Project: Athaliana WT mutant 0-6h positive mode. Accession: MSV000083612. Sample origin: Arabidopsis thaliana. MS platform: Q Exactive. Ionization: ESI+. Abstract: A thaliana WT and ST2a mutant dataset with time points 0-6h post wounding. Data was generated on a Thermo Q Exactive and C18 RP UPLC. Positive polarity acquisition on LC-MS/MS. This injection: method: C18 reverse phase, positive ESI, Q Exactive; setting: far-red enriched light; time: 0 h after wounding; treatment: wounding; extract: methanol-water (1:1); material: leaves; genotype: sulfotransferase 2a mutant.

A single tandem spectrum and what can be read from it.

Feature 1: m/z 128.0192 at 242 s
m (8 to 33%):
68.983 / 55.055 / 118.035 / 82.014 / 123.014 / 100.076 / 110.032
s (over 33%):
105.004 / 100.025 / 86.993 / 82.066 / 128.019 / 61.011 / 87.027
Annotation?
Reads as magnesium adduct ion (MgC3H6NO3+). A better scan would help confirm this. (p = 0.85)
